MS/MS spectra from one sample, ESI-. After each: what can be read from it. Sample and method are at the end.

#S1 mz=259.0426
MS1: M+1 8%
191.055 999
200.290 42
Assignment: [M-H+HCOONa]- of C7H12O6, probably Quinic acid, O=C(O)C1(O)CC(O)C(O)C(O)C1. Likely class: Organooxygen compounds. This ion alone may not settle the call. It comes off at 10.7 min. Energy setting: 30.
Assigned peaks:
- 191.055 C7H11O6- quinate

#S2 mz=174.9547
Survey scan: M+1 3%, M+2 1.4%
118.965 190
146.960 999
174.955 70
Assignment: Probably not a sample metabolite as such: calcium adduct ion, CaC3H3O6-. It comes off at 10.5 min. Energy setting: 30.

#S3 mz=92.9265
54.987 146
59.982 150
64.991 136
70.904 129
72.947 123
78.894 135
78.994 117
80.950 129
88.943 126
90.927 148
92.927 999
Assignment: Likely inorganic or metal-containing ion. It comes off at 13.0 min. Energy setting: 30.

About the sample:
Sample origin: Homo sapiens
Instrument: Thermo Q Exactive Plus Orbitrap
Run details: material: jejunum lumen supernatant; time: time point 11; method: HILIC, negative mode; factor: Time point 11
Data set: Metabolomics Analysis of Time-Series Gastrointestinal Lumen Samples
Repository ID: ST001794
